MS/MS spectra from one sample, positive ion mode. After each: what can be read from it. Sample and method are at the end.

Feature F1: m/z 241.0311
above 40% of base peak:
120.0115 [C3H6NO2S+]
10-40%:
84.0287	86.9907 [C3H3OS+]	92.0138	101.0059 [C4H5OS+]	112.0494	114.0191 [C4H4NO3+]	122.0063 [C6H4NS+]	122.0254	123.0339	128.9941 [C3HN2O4+]	134.9853 [C2H3N2O3S+]	146.9966	149.9712	151.9813	162.9736	164.0263	180.9844
below 10%:
110.0111	137.0129	139.0261	152.9880
Annotation: [M+H]+ of C6H12N2O4S2; best candidate, uncertain: Cystine, NC(CSSCC(N)C(=O)O)C(=O)O. Likely class: Carboxylic acids and derivatives. Eluted at 0.2 min.
Ranked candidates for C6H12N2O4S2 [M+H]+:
- Cystine, NC(CSSCC(N)C(=O)O)C(=O)O: 0.56
- other: 0.44

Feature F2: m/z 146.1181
above 40% of base peak:
87.0436 [C4H7O2+ loss of C3H9N]
10-40%:
84.0433 [C4H6NO+ loss of C3H10O]	84.0810 [C5H10N+ loss of C2H6O2]
below 10%:
85.0137	86.0950	88.0478	89.0454	99.9996	102.9957	105.0537	107.0538	107.9773	108.0537	108.9960	116.0062	116.8881	116.9084	119.0513	120.0795	134.9245	135.0769	146.1155
Annotation: Ion formula C7H16NO2+; adduct and structure open. A better scan would help confirm this. Eluted at 0.3 min.

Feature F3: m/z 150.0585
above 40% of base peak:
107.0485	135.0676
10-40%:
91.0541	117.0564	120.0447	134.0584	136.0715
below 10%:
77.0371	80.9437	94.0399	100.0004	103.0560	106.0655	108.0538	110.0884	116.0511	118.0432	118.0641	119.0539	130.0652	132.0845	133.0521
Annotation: Ion formula probably C5H12NO2S+. Some main peaks are unassigned, so the spectrum may be mixed. Eluted at 0.4 min.

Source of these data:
Instrument: maXis
Method: maXis, positive mode
Run type: standard
Dose: 5uM
Material: 137 standards mixture
Data set: 137 Standards maXis No Background Positive
